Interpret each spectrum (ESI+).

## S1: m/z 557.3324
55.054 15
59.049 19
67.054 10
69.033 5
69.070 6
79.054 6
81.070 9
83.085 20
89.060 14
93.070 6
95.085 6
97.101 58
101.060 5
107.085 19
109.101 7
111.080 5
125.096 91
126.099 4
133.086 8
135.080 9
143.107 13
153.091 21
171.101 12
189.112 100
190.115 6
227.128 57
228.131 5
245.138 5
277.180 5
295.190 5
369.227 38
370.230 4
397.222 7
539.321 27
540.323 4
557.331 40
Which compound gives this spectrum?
Tentative composition C29H49O10+. This scan alone may not settle the call. Observed at 5.7 min.
Peaks: 557.331 precursor; 539.321 C29H47O9+; 397.222 C21H33O7+; 369.227 C20H33O6+; 295.190 C17H27O4+; 277.180 C17H25O3+; 245.138 C12H21O5+; 227.128 C12H19O4+; 189.112 C9H17O4+; 171.101 C9H15O3+; 153.091 C9H13O2+; 143.107 C8H15O2+; 135.080 C9H11O+; 133.086 C6H13O3+; 125.096 C8H13O+; 111.080 C7H11O+; 109.101 C8H13+; 107.085 C8H11+; 101.060 C5H9O2+; 97.101 C7H13+; 95.085 C7H11+; 93.070 C7H9+; 89.060 C4H9O2+; 83.085 C6H11+; 81.070 C6H9+; 79.054 C6H7+; 69.070 C5H9+; 69.033 C4H5O+; 67.054 C5H7+; 59.049 C3H7O+; 55.054 C4H7+

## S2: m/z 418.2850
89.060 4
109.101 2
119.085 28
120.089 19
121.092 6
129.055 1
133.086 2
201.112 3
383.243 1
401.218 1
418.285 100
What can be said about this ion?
C27H36N3O+; most likely C27H35N3O as [M+H]+. No structure assigned. Observed at 5.7 min.

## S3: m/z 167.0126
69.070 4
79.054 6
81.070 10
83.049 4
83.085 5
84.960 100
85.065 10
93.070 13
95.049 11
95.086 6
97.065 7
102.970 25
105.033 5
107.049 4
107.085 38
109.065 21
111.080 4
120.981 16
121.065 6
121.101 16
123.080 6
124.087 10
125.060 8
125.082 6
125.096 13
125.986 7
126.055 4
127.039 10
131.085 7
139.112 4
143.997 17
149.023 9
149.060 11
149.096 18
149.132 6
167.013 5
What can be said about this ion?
Reads as calcium adduct ion (CaC5H7N2O2+). Observed at 5.7 min.

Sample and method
Source given for the study: built environment
Acquired on: Q Exactive
Material: linoleum surface swab
Method: C18 positive ESI Q Exactive Plus
Surface location: floor_by_exit
Extract: 50% ethanol
Setting: research building
Project: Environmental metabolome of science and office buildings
Tags: built environment
